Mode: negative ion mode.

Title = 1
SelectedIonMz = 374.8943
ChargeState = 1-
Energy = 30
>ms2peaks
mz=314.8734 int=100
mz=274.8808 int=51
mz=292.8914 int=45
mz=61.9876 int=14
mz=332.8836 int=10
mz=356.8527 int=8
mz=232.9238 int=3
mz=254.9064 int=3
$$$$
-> Reads as inorganic or metal-containing ion. Retention time: 1229 s.

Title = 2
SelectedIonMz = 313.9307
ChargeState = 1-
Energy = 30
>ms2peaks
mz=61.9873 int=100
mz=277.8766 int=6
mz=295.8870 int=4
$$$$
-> Reads as inorganic or metal-containing ion. Retention time: 1226 s.

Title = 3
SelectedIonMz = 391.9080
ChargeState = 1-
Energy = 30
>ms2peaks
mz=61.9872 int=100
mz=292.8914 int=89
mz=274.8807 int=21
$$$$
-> Reads as inorganic or metal-containing ion. Retention time: 1223 s.

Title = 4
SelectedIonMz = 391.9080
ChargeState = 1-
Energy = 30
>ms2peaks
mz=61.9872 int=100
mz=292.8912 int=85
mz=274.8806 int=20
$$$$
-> Reads as inorganic or metal-containing ion. Retention time: 1227 s.

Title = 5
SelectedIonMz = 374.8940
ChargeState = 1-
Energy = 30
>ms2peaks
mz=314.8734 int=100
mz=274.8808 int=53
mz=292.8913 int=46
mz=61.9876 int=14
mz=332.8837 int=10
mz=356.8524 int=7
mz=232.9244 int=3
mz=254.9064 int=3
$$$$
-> Reads as inorganic or metal-containing ion. Retention time: 1224 s.

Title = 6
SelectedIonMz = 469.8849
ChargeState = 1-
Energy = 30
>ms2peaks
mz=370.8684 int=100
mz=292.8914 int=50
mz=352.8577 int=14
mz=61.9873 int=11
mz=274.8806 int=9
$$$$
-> Reads as inorganic or metal-containing ion. Retention time: 1228 s.

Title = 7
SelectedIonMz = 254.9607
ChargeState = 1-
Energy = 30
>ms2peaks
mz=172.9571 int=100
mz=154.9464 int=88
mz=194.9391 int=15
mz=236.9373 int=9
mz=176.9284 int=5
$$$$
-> Reads as inorganic or metal-containing ion. The spectrum may be mixed. Retention time: 1227 s.

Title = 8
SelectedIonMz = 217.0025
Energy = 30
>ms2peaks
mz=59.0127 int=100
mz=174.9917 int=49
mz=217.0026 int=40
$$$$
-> Mass differences fit C2H2O to 174.9917. Formula candidates: C4H11O6P2- (score 0.26, explains 82%); C5H5N4O4S- (score 0.08, explains 82%). Retention time: 1224 s.

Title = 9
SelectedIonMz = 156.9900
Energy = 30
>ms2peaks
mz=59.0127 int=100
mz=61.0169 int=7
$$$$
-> Mass differences fit H3PO4 to 59.0127. The spectrum may be mixed. Retention time: 1224 s.

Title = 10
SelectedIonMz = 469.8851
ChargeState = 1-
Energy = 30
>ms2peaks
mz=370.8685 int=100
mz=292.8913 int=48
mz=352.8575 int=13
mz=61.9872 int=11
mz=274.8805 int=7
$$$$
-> Reads as inorganic or metal-containing ion. Retention time: 1225 s.

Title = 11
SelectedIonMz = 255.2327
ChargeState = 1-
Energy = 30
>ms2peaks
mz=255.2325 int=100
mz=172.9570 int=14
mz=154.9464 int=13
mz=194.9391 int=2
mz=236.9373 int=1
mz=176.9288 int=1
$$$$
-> Tentative composition C16H31O2-. Retention time: 1226 s.

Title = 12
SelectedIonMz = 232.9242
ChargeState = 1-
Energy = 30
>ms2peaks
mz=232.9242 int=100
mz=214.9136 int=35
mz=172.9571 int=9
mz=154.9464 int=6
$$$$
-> Reads as inorganic or metal-containing ion. Retention time: 1225 s.

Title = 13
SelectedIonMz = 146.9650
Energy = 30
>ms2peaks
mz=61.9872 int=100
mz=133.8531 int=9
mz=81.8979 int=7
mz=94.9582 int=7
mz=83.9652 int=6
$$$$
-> Reads as inorganic or metal-containing ion. Retention time: 1225 s.

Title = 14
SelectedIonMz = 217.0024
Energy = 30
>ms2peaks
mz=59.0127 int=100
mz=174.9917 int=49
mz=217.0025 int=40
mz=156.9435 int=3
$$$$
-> Mass differences fit C2H2O to 174.9917. Retention time: 1228 s.

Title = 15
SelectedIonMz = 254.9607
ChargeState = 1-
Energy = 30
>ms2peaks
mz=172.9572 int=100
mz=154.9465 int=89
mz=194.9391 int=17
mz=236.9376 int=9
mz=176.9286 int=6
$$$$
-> Reads as inorganic or metal-containing ion. The spectrum may be mixed. Retention time: 1223 s.

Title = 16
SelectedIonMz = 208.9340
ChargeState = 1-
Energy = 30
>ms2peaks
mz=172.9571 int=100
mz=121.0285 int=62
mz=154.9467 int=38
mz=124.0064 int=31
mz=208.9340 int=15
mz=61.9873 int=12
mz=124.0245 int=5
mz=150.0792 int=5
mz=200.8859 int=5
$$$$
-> Reads as metal adduct ion. Retention time: 1223 s.

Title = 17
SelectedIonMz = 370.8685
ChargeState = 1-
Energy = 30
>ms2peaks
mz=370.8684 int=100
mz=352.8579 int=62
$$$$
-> Reads as inorganic or metal-containing ion. This scan alone may not settle the call. Retention time: 1225 s.

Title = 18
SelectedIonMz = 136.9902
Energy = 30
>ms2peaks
mz=94.9796 int=100 CH3O3S-
mz=76.9689 int=10 CHO2S-
mz=88.9362 int=4
$$$$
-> Tentative composition C3H5O4S-. Retention time: 1228 s.

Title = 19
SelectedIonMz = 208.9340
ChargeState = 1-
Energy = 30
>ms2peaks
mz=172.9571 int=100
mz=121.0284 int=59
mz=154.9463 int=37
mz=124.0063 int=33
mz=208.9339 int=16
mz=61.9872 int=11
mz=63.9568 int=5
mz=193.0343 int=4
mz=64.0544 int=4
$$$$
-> Reads as metal adduct ion. Retention time: 1226 s.

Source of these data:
Organism or sample type: Mus musculus
MS platform: Thermo Q Exactive HF-X Orbitrap
Run details: treatment: fasting 18 h; method: HILIC negative mode; extract: acetonitrile/methanol/water 4/4/2; genotype: hepatic Pptc7 knockout; material: Liver
Dataset: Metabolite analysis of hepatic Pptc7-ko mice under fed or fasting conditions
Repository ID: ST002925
